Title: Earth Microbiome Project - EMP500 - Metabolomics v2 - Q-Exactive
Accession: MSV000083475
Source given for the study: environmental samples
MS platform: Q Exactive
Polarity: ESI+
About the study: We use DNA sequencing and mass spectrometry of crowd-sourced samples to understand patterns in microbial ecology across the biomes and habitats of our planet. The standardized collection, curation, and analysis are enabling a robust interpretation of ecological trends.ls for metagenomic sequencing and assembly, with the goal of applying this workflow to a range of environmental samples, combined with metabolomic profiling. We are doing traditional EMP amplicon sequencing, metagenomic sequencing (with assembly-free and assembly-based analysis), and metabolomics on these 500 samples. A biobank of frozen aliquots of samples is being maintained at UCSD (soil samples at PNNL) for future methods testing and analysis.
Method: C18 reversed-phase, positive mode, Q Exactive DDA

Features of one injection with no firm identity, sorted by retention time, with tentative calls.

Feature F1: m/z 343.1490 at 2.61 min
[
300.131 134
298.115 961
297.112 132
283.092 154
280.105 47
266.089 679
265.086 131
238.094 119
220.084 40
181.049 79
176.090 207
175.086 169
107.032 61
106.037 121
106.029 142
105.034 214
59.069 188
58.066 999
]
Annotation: Ion formula probably C18H20N3O4+. What was isolated is the M+1 isotope of that ion.

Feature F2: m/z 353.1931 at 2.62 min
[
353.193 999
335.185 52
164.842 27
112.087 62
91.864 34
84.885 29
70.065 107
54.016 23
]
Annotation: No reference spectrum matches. Formula: undetermined. By mass alone: 112.087 C5H10N3+, 70.065 C4H8N+. Possible markers: 70.065 (proline immonium).

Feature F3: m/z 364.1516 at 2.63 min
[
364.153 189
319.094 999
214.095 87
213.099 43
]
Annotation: Ion formula probably C20H23NNaO4+. Confidence 0.68.
Fragment ions: 319.094 = C18H16NaO4+; 364.153 = precursor

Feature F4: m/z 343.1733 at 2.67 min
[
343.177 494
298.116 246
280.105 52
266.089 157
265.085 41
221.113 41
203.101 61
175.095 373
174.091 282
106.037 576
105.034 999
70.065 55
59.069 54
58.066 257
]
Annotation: Ion formula probably C20H24NO4+. What was isolated is the M+1 isotope of that ion. Confidence 0.64.

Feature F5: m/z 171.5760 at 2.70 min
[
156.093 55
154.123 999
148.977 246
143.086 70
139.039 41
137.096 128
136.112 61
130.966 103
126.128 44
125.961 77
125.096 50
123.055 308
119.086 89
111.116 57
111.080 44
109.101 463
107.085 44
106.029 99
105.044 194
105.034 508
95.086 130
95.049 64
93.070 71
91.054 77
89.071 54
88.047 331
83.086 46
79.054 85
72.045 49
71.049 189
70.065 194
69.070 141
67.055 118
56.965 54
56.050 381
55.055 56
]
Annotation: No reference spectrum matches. Formula: undetermined.

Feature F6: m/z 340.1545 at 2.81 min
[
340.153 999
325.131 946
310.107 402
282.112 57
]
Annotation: Ion C20H22NO4+, likely [M+H]+ of C20H21NO4; structure open. Confidence 0.88.
Fragment ions: 282.112 = C17H16NO3+; 310.107 = C18H16NO4+; 325.131 = C19H19NO4+•; 340.153 = precursor
Candidates for C20H21NO4 [M+H]+, with the chance of each: 2,3,8,9-tetramethoxy-5,6-dihydroindolo[2,1-a]isoquinoline, COc1cc2c(cc1OC)-c1cc3ccc(OC)c(OC)c3n1CC2 (43%); COc1cc2cc3c4c(cc(OC)c(OC)c4c2cc1OC)CCN3 (13%); COc1ccc2cc3c4c(cc(OC)c(OC)c4c2c1OC)CCN3 (5%); not listed (39%)

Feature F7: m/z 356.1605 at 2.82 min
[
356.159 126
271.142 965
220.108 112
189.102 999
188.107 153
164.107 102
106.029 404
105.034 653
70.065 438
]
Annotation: Ion formula probably C19H22N3O4+. Confidence 0.56.
Fragment ions: 70.065 = C4H8N+; 105.034 = C7H5O+; 106.029 = C6H4NO+; 164.107 = C10H14NO+; 188.107 = C12H14NO+; 189.102 = C11H13N2O+; 220.108 = C11H14N3O2+; 356.159 = precursor

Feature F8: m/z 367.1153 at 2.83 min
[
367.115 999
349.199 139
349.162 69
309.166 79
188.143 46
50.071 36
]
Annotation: Ion formula probably C19H20NaO6+. Another ion of the same compound would help confirm this.

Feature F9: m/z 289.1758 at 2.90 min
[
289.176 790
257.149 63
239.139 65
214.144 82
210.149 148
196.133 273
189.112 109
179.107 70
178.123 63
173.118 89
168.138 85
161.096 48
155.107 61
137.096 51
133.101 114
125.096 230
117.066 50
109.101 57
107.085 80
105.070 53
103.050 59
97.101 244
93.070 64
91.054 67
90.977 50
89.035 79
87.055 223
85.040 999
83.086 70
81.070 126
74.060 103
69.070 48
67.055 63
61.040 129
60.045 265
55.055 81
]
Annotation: The ion is C13H25N2O5+. Likely class: Carboxylic acids and derivatives. A better scan would help confirm this. Confidence 0.92.
Fragment ions: 55.055 = C4H7+; 60.045 = C2H6NO+; 67.055 = C5H7+; 69.070 = C5H9+; 74.060 = C3H8NO+; 81.070 = C6H9+; 83.086 = C6H11+; 85.040 = C3H5N2O+; 87.055 = C3H7N2O+; 89.035 = C2H5N2O2+; 91.054 = C7H7+; 93.070 = C7H9+; 97.101 = C7H13+; 103.050 = C3H7N2O2+; 105.070 = C8H9+; 107.085 = C8H11+; 109.101 = C8H13+; 117.066 = C4H9N2O2+; 125.096 = C8H13O+; 133.101 = C10H13+; 137.096 = C9H13O+; 155.107 = C9H15O2+; 161.096 = C11H13O+; 168.138 = C10H18NO+; 173.118 = C9H17O3+; 178.123 = C11H16NO+; 179.107 = C11H15O2+; 189.112 = C9H17O4+; 196.133 = C11H18NO2+; 210.149 = C12H20NO2+; 214.144 = C11H20NO3+; 239.139 = C12H19N2O3+; 257.149 = C12H21N2O4+; 289.176 = precursor

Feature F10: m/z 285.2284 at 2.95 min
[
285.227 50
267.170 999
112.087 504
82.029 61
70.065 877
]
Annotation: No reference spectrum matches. Formula: undetermined. By mass alone: 112.087 C5H10N3+, 82.029 C4H4NO+, 70.065 C4H8N+. Possible markers: 70.065 (proline immonium).

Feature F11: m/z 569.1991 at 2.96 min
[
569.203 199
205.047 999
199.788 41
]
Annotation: Ion formula probably C28H34NaO11+. Confidence 0.68.
Fragment ions: 205.047 = C9H10NaO4+; 569.203 = precursor

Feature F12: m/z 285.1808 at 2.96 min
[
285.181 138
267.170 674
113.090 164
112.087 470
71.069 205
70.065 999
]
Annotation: The ion is C14H25N2O4+. A better scan would help confirm this. Confidence 0.92.
Fragment ions: 70.065 = C4H8N+; 267.170 = C14H23N2O3+; 285.181 = precursor

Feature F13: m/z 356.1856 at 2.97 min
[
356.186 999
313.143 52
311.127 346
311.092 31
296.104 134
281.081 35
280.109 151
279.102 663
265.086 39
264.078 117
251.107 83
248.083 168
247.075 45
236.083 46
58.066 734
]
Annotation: Tentatively COc1cc2c(cc1OC)-c1c(O)c(OC)cc3c1C(C2)[N+](C)(C)CC3 or a related isomer (C21H26NO4, [M]+). Confidence 0.52.
Fragment ions: 58.066 = C3H8N+; 251.107 = C17H15O2+; 279.102 = C18H15O3+; 280.109 = C18H16O3+•; 296.104 = C18H16O4+•; 311.127 = C19H19O4+; 313.143 = C19H21O4+; 356.186 = precursor
Candidates for C21H26NO4 [M]+, with the chance of each: Xanthoplanine, COc1cc2c(cc1O)CC1c3c(cc(OC)c(OC)c3-2)CC[N+]1(C)C (21%); Menisperine, COc1ccc2c(c1O)-c1c(OC)c(OC)cc3c1C(C2)[N+](C)(C)CC3 (16%); COc1cc2c(cc1OC)-c1c(O)c(OC)cc3c1C(C2)[N+](C)(C)CC3 (6%); N-Methylcorydine, COc1cc2c3c(c1O)-c1c(ccc(OC)c1OC)CC3[N+](C)(C)CC2 (6%); COc1ccc2c(c1O)-c1c(OC)c(OC)cc3c1C(C2)C[N+](C)(C)C3 (3%); not listed (48%)

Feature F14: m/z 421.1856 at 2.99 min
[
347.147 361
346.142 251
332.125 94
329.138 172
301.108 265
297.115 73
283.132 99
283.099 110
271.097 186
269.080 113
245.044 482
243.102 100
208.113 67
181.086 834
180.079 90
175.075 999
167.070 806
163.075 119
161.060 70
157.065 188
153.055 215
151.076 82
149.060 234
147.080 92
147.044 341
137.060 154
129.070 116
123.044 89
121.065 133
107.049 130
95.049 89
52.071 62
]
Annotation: Ion C22H29O8+, likely [M+H]+ of C22H28O8; structure open. Confidence 0.83.
Fragment ions: 95.049 = C6H7O+; 107.049 = C7H7O+; 121.065 = C8H9O+; 123.044 = C7H7O2+; 129.070 = C10H9+; 137.060 = C8H9O2+; 147.044 = C9H7O2+; 147.080 = C10H11O+; 149.060 = C9H9O2+; 151.076 = C9H11O2+; 153.055 = C8H9O3+; 157.065 = C11H9O+; 161.060 = C10H9O2+; 163.075 = C10H11O2+; 167.070 = C9H11O3+; 175.075 = C11H11O2+; 181.086 = C10H13O3+; 243.102 = C15H15O3+; 245.044 = C13H9O5+; 271.097 = C16H15O4+; 283.132 = C18H19O3+; 301.108 = C17H17O5+; 329.138 = C19H21O5+; 346.142 = C19H22O6+•

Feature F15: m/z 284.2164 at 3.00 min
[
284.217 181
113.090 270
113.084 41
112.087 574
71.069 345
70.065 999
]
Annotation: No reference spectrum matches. Formula: undetermined. By mass alone: 112.087 C5H10N3+, 70.065 C4H8N+. Possible markers: 70.065 (proline immonium).
